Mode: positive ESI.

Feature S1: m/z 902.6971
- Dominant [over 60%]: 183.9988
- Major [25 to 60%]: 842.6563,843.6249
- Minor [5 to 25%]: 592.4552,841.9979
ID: Ion formula probably C54H97NO7P+. A better scan would help confirm this. Eluted at 1424 s.

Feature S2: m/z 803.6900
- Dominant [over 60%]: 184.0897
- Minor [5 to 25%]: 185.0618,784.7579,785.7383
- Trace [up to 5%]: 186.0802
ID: Ion formula probably C46H94N2O6P+. What was isolated is the M+2 isotope of that ion. Eluted at 1426 s.

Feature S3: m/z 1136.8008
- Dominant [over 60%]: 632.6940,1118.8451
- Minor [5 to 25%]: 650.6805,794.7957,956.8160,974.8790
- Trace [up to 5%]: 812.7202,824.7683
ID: Ion formula probably C60H114NO18+. A better scan would help confirm this. Much of the strong signal is not assigned to this ion. Eluted at 1427 s.

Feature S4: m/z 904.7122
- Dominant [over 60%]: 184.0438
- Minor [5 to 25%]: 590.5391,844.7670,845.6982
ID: Ion formula probably C54H99NO7P+. A better scan would help confirm this. Eluted at 1434 s.

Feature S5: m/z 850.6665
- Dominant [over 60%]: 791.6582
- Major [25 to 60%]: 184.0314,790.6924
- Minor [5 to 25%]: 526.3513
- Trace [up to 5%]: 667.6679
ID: Ion formula probably C50H93NO7P+. Eluted at 1436 s.

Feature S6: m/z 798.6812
- Dominant [over 60%]: 780.6467 [C47H88O8+•]
- Minor [5 to 25%]: 618.5930,636.6019,739.5658
ID: Composition C47H92NO8+; not identified further. A better scan would help confirm this. Eluted at 1441 s.

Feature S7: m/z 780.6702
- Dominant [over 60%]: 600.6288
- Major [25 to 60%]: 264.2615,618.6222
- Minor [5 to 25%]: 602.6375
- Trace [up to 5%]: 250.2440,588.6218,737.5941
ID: Composition C47H90NO7+; not identified further. A better scan would help confirm this. Eluted at 1441 s.

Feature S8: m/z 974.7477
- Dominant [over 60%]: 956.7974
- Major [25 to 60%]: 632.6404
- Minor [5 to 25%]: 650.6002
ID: Ion formula probably C54H104NO13+. Much of the strong signal is not assigned to this ion. Eluted at 1443 s.

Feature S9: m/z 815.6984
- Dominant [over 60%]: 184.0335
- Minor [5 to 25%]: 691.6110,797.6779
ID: Ion formula probably C47H96N2O6P+. Much of the strong signal is not assigned to this ion. Eluted at 1445 s.

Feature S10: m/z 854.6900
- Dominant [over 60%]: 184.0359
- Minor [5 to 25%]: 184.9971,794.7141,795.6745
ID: A weak lead: PC O-42:4, C50H94NO7P, [M+H]+. What was isolated is the M+2 isotope of that ion. Eluted at 1445 s.

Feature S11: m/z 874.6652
- Dominant [over 60%]: 691.6001,815.5916 [C47H85NaO7P+]
- Major [25 to 60%]: 146.9818 [C2H5NaO4P+]
- Minor [5 to 25%]: 184.0731,669.6179,874.6656 [C50H94NNaO7P+ precursor]
ID: Probably PC O-42:4, C50H94NO7P, as [M+Na]+. Another ion of the same compound would help confirm this. Eluted at 1450 s.

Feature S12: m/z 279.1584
- Dominant [over 60%]: 149.0232 [C8H5O3+]
- Trace [up to 5%]: 262.1807
ID: C16H23O4+; most likely C16H22O4 as [M+H]+. No structure assigned. Class: Benzene and substituted derivatives. Eluted at 1450 s.
Structure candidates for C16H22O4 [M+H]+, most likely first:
- Dibutyl phthalate, CCCCOC(=O)c1ccccc1C(=O)OCCCC, p=0.27
- Diisobutyl phthalate, CC(C)COC(=O)c1ccccc1C(=O)OCC(C)C, p=0.08
- Octyl hydrogen phthalate, CCCCCCCCOC(=O)c1ccccc1C(=O)O, p=0.07
- other, p=0.58

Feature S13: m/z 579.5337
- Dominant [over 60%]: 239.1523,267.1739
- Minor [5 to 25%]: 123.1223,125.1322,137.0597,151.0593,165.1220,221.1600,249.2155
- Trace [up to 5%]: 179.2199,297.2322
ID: Composition C37H71O4+; not identified further. A better scan would help confirm this. Eluted at 1452 s.

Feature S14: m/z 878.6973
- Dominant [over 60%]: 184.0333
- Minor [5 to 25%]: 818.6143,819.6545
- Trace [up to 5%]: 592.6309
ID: Ion formula probably C52H97NO7P+. A better scan would help confirm this. Much of the strong signal is not assigned to this ion. Eluted at 1455 s.

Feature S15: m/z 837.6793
- Dominant [over 60%]: 654.6163
- Major [25 to 60%]: 778.6085 [C44H86NNaO6P+]
- Minor [5 to 25%]: 146.9818 [C2H5NaO4P+]
ID: Probably SM 42:1;O2, C47H95N2O6P, as [M+Na]+. Eluted at 1456 s.

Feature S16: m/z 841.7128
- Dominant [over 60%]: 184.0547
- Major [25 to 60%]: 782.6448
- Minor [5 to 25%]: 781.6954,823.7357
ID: Ion formula probably C49H98N2O6P+. A better scan would help confirm this. Much of the strong signal is not assigned to this ion. Eluted at 1460 s.

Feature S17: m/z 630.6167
- Dominant [over 60%]: 264.2684 [C18H34N+]
- Minor [5 to 25%]: 252.2686 [C17H34N+],282.2788 [C18H36NO+]
ID: A weak lead: Cer 42:2;O2, C42H81NO3, [M+H-H2O]+. Eluted at 1467 s.

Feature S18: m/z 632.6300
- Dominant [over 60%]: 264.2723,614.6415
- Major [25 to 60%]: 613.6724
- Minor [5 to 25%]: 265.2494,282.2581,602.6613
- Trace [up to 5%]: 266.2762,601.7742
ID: Reads as inorganic or metal-containing ion. A better scan would help confirm this. Eluted at 1468 s.

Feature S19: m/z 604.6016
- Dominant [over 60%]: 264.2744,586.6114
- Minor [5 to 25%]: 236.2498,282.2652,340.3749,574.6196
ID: Composition C40H78NO2+; not identified further. A better scan would help confirm this. Much of the strong signal is not assigned to this ion. Eluted at 1470 s.

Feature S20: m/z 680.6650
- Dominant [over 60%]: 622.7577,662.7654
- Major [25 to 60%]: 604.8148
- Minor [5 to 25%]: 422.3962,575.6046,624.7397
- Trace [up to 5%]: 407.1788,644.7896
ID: Reads as inorganic or metal-containing ion. Eluted at 1473 s.

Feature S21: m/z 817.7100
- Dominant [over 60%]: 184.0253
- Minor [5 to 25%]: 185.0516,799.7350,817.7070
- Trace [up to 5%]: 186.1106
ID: Ion formula probably C47H98N2O6P+. A better scan would help confirm this. Eluted at 1474 s.

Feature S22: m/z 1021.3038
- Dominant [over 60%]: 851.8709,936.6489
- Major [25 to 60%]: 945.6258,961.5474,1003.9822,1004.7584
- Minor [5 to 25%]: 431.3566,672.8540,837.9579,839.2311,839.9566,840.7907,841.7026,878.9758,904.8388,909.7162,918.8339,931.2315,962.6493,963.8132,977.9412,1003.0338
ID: Ion formula probably C47H54N2NaO22+. Another ion of the same compound would help confirm this. Much of the strong signal is not assigned to this ion. Eluted at 1481 s.

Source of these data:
Source: Homo sapiens
Acquired on: LTQ Velos ETD
Study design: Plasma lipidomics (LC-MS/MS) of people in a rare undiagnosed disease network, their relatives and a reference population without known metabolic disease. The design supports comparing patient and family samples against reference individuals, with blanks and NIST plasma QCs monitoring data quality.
Sample: clinical group: undiagnosed disease network participant (proband or relative); method: LC-MS/MS lipidomics positive mode; material: blood plasma
Title: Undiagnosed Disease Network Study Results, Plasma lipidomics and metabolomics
